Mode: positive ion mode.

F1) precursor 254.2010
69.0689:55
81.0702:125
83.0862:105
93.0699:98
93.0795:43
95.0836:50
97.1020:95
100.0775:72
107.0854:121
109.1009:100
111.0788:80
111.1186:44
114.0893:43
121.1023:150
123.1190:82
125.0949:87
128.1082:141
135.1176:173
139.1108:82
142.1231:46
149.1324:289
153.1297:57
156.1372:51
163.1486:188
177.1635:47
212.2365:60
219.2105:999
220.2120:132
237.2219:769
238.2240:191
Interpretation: Not annotated. Retention 342 s.

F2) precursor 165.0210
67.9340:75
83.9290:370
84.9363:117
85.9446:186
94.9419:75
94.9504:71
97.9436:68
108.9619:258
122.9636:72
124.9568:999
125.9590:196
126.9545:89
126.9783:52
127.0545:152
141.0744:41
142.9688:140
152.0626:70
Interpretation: Reads as inorganic or metal-containing ion. Confidence 0.80. Retention 330 s.

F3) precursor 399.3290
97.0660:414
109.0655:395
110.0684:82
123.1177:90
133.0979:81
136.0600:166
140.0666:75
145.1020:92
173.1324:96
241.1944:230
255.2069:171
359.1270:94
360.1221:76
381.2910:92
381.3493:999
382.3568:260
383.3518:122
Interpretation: By mass alone: 173.1324 C13H17+, 145.1020 C11H13+, 133.0979 C5H13N2O2+, 123.1177 C9H15+, 109.0655 C7H9O+. Retention 350 s.

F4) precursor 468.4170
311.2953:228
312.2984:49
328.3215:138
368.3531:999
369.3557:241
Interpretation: Tentative formulas, best first: C27H54N3O3+ (score 0.62, explains 71%). The first would be C27H53N3O3 as [M+H]+. If C27H54N3O3+: main product ions: 368.3531 C23H46NO2+, 311.2953 C20H39O2+. Retention 340 s.

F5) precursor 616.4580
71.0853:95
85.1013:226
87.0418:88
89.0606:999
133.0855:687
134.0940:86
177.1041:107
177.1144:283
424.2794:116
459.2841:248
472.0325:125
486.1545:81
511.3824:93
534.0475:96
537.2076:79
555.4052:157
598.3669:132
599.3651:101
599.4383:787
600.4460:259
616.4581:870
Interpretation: By mass alone: 89.0606 C4H9O2+, 85.1013 C6H13+, 71.0853 C5H11+. Commonly read as 89.0606 (polyethylene glycol unit), though other structures fit. Retention 317 s.

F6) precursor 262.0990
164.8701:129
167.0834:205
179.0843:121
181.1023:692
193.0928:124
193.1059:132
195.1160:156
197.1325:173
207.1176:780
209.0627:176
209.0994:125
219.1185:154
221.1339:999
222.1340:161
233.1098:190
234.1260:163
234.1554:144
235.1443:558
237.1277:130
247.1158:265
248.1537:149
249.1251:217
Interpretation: Reads as siloxane background ion. This scan alone may not settle the call. Confidence 0.92. Retention 322 s.

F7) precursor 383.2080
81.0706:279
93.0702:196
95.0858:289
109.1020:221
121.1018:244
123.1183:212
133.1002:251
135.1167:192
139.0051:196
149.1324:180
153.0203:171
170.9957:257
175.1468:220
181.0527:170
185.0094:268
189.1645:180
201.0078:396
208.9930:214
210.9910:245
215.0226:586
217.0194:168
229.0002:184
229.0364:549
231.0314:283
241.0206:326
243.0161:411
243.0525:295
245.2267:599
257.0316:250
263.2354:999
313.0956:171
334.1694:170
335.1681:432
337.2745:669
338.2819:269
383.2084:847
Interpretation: By mass alone: 121.1018 C9H13+, 109.1020 C8H13+, 95.0858 C7H11+, 93.0702 C7H9+, 81.0706 C6H9+. Retention 354 s.

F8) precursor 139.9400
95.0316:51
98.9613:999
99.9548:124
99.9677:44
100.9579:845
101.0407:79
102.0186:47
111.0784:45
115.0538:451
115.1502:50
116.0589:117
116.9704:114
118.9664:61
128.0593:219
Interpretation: Reads as inorganic or metal-containing ion. Confidence 0.80. Retention 348 s.

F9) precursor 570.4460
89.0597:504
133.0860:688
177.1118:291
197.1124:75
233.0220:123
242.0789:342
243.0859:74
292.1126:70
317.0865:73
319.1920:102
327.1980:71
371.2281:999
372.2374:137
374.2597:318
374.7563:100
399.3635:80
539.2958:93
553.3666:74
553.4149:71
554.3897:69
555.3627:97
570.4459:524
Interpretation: By mass alone: 133.0860 C6H13O3+, 89.0597 C4H9O2+. Commonly read as 133.0860 (polyethylene glycol unit), 89.0597 (polyethylene glycol unit), though other structures fit. Retention 358 s.

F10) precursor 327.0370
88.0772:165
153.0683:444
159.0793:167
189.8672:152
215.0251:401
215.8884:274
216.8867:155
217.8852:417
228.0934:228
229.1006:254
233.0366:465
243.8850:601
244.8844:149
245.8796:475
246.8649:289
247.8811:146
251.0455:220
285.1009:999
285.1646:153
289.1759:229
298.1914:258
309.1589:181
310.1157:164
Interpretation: Reads as inorganic or metal-containing ion. This scan alone may not settle the call. Confidence 0.76. Retention 307 s.

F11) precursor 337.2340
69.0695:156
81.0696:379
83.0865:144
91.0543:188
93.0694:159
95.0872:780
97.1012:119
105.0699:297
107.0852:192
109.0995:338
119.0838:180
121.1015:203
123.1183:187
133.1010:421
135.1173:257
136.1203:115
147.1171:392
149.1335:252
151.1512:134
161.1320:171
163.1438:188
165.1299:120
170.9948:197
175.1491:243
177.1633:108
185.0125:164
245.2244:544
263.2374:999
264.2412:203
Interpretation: By mass alone: 135.1173 C10H15+, 133.1010 C10H13+, 121.1015 C9H13+, 105.0699 C8H9+, 81.0696 C6H9+. Retention 354 s.

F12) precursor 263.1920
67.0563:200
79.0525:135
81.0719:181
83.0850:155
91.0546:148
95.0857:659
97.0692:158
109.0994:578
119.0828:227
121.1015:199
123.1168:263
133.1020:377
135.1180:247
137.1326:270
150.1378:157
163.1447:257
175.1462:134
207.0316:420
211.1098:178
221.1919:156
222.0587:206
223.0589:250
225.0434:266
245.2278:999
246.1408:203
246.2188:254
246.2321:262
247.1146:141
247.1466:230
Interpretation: No confident match or formula. Retention 355 s.

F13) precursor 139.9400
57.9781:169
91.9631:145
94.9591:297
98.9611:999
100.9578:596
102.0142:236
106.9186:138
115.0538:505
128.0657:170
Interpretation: Reads as inorganic or metal-containing ion. Confidence 0.80. Retention 315 s.

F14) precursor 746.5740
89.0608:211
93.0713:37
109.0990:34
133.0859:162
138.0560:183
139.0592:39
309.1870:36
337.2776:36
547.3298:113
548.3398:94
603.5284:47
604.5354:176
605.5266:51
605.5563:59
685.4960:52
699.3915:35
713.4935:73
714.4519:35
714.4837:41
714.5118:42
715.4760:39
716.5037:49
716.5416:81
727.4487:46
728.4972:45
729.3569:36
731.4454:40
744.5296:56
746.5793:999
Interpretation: Mass differences fit C2H8NO4P to 605.5563. By mass alone: 138.0560 C7H8NO2+. Retention 357 s.

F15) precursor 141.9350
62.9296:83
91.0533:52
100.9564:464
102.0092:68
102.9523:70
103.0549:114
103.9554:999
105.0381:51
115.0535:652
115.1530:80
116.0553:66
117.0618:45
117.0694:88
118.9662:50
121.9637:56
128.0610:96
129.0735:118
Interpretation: Reads as inorganic or metal-containing ion. Confidence 0.80. Retention 305 s.

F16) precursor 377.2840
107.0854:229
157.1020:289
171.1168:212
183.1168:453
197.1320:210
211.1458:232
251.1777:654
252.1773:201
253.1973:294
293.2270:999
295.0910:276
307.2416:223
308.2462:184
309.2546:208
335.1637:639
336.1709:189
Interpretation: Peaks explained: 293.2270 C22H29+, 183.1168 C14H15+, 157.1020 C12H13+, 107.0854 C8H11+. [M+H-2H2O]+ of C27H40O3; best candidate, uncertain: Calcipotriol, C=C1C(=CC=C2CCCC3(C)C2CCC3C(C)C=CC(O)C2CC2)CC(O)CC1O. Retention 339 s.

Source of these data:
Organism or sample type: Lecanicillium psalliotae
Mass spectrometer: Xevo TQ MS
Sample metadata: strain: H35; medium: coffee
Study: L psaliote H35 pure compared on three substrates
Tags: Hyperparasite fungi
